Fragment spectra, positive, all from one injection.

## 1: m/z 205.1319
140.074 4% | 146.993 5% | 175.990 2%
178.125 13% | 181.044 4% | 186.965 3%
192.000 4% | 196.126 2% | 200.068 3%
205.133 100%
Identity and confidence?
The ion is C10H18N2NaO+. Another ion of the same compound would help confirm this. tR 3.0 min.

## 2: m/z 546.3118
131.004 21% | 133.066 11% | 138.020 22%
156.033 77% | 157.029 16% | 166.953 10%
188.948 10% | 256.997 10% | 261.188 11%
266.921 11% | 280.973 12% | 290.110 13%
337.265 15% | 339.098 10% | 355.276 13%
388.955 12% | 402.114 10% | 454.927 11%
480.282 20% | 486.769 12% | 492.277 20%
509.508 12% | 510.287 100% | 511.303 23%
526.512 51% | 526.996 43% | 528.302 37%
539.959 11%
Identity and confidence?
Ion formula probably C27H48NO8S+. tR 3.5 min.

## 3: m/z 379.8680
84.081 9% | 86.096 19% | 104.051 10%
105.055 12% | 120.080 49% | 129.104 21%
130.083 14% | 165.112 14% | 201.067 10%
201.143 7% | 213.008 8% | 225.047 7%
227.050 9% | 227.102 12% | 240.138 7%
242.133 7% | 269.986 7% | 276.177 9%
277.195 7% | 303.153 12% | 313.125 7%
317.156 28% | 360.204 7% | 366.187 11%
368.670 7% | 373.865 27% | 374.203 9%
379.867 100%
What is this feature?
Low-mass fragments fit 120.080 C8H10N+, 105.055 C4H9O3+, 86.096 C5H12N+, 84.081 C5H10N+. Possible markers: 120.080 (phenylalanine immonium), 86.096 (leucine or isoleucine immonium), 84.081 (lysine or pipecolate immonium). No formula scored well. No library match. tR 2.6 min.

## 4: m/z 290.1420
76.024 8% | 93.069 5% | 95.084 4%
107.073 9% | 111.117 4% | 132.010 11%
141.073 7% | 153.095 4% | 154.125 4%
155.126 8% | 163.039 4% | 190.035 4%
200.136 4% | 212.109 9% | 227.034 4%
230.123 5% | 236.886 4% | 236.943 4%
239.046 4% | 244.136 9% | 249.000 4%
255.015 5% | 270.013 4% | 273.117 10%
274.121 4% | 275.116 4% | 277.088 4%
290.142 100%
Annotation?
Mass differences fit CH2O2 to 244.136. Low-mass fragments fit 111.117 C8H15+. No formula scored well. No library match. tR 3.1 min.

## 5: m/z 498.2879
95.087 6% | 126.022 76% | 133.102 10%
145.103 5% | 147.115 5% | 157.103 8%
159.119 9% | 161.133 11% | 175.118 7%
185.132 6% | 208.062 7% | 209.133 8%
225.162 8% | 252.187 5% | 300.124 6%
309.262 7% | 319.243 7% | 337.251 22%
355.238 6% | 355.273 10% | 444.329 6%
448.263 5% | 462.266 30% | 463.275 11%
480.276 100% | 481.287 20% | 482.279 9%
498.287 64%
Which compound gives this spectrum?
The ion is C26H44NO6S+. (p = 0.93). tR 3.6 min.
Annotated peaks: m/z 498.287 C26H44NO6S+ precursor; m/z 481.287 C26H43NO5S+•; m/z 463.275 C26H41NO4S+•; m/z 462.266 C26H40NO4S+ (loss of 2 H2O); m/z 319.243 C24H31+ (loss of C2H13NO6S); m/z 309.262 C20H37S+ (loss of C6H7NO6); m/z 209.133 C16H17+; m/z 185.132 C14H17+; m/z 161.133 C12H17+; m/z 133.102 C10H13+; m/z 126.022 C2H8NO3S+

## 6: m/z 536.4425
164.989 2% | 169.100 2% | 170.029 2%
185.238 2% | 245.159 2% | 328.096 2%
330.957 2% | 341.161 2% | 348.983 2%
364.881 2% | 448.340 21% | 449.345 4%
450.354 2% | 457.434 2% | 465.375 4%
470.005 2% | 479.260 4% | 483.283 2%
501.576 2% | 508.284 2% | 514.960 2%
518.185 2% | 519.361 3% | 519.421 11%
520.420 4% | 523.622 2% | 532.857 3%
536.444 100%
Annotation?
Ion formula probably C31H58N3O4+. A better scan would help confirm this. tR 3.0 min.

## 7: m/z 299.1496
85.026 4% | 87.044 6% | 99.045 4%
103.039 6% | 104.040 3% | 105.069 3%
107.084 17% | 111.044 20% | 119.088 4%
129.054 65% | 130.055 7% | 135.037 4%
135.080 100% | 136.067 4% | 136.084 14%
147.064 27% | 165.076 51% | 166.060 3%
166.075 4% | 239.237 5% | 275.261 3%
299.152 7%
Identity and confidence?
Ion formula probably C15H23O6+. This spectrum alone may not be enough to confirm it. (p = 0.54). tR 2.7 min.
Annotated peaks: m/z 299.152 C15H23O6+ precursor; m/z 165.076 C6H13O5+ (loss of C9H10O); m/z 147.064 C6H11O4+ (loss of C9H12O2); m/z 135.080 C9H11O+ (loss of C6H12O5); m/z 129.054 C6H9O3+ (loss of C9H14O3); m/z 111.044 C6H7O2+ (loss of C9H16O4); m/z 103.039 C4H7O3+ (loss of C11H16O3); m/z 99.045 C5H7O2+; m/z 87.044 C4H7O2+

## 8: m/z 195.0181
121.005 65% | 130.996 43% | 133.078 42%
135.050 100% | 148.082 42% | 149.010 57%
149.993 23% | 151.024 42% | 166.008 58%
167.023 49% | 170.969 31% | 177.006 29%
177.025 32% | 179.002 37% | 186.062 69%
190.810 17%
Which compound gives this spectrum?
Mass differences fit H2O to 177.006, CO to 167.023. No formula scored well. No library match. tR 2.6 min.

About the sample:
Organism or sample type: Mus musculus
Acquired on: Bruker impact HD (Q-TOF)
Time: embryonic day 17.5
Material: maternal small intestine
Data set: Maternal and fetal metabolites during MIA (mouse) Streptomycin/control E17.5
Tags: microbiome, fetomaternal, pregnancy, antibiotics
